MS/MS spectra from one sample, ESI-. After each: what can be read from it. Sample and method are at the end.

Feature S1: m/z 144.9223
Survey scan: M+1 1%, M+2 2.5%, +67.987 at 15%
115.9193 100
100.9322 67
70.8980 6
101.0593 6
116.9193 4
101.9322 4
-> Likely inorganic or metal-containing ion. Confidence 0.80. It comes off at 19.7 min. Energy setting: 21.5.

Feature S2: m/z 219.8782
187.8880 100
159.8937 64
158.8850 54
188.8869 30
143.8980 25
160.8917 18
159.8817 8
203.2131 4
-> Likely inorganic or metal-containing ion. Confidence 0.80. It comes off at 19.7 min. Energy setting: 21.5.

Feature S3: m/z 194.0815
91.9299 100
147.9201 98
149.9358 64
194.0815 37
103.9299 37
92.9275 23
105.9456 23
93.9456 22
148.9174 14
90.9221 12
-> Likely inorganic or metal-containing ion. Confidence 0.80. The spectrum may be mixed. It comes off at 19.7 min. Energy setting: 21.5.

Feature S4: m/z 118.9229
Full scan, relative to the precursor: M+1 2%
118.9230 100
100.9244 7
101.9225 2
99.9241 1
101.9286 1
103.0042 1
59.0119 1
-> Likely inorganic or metal-containing ion. Confidence 0.80. It comes off at 19.7 min. Energy setting: 21.5.

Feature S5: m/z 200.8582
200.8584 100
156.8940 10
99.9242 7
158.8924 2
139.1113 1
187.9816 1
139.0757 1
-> Likely inorganic or metal-containing ion. Confidence 0.80. It comes off at 19.7 min. Energy setting: 21.5.

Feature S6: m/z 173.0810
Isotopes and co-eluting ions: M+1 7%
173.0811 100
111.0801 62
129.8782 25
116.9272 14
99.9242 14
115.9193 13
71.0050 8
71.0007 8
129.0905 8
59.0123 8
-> Likely inorganic or metal-containing ion. A better scan would help confirm this. Confidence 0.78. It comes off at 19.7 min. Energy setting: 21.5.

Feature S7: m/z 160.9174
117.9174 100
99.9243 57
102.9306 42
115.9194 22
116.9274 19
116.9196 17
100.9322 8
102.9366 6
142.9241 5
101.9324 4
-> Likely inorganic or metal-containing ion. Confidence 0.80. The spectrum may be mixed. It comes off at 19.7 min. Energy setting: 21.5.

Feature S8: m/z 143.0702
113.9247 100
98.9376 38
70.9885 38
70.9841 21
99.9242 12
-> Likely inorganic or metal-containing ion. A better scan would help confirm this. Confidence 0.78. The spectrum may be mixed. It comes off at 19.7 min. Energy setting: 21.5.

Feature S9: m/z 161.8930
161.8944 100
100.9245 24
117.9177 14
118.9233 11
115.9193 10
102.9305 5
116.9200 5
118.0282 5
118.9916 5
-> Likely inorganic or metal-containing ion. Confidence 0.80. The spectrum may be mixed. It comes off at 19.7 min. Energy setting: 21.5.

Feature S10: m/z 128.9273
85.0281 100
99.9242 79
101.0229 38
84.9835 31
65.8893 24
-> Likely inorganic or metal-containing ion. A better scan would help confirm this. Confidence 0.78. The spectrum may be mixed. It comes off at 19.7 min. Energy setting: 21.5.

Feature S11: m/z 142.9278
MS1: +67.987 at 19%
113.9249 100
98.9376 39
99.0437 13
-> Likely inorganic or metal-containing ion. Confidence 0.80. It comes off at 19.7 min. Energy setting: 21.5.

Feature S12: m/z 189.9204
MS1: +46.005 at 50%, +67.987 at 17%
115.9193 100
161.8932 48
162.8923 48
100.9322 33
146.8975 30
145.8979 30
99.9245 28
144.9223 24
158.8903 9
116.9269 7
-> Likely inorganic or metal-containing ion. Confidence 0.80. It comes off at 19.7 min. Energy setting: 21.5.

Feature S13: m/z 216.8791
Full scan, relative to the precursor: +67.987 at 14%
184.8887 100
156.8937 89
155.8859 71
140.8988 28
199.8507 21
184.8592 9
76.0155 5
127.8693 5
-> Likely inorganic or metal-containing ion. Confidence 0.80. It comes off at 19.7 min. Energy setting: 21.5.

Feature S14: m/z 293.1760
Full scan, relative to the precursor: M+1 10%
236.1050 100 C13H16O4-•
221.1543 70 C14H21O2- loss of C3H4O2
293.1758 52 precursor
260.8774 22
71.0362 11
71.0319 10
71.0124 10
220.1465 9
221.1340 7 C17H17- loss of H8O4
170.2037 4
-> Ion C17H25O4-, likely [M-H]- of C17H26O4; structure open. A better scan would help confirm this. Confidence 0.92. It comes off at 19.7 min. Energy setting: 21.5.

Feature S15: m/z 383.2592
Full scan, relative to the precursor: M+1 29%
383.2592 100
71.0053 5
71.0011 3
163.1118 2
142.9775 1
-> Ion formula probably C25H35O3-. A better scan would help confirm this. It comes off at 19.7 min. Energy setting: 21.5.

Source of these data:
Species: Solanum lycopersicum
Mass spectrometer: Thermo Q Exactive Plus Orbitrap
Preparation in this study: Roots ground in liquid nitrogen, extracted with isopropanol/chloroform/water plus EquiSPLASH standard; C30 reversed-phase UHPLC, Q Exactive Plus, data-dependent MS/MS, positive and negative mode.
Run details: extract: isopropanol/chloroform/methanol lipid extraction; material: roots; treatment: control (no waterlogging); strain: Moneymaker; method: C30 reversed phase, negative mode
Data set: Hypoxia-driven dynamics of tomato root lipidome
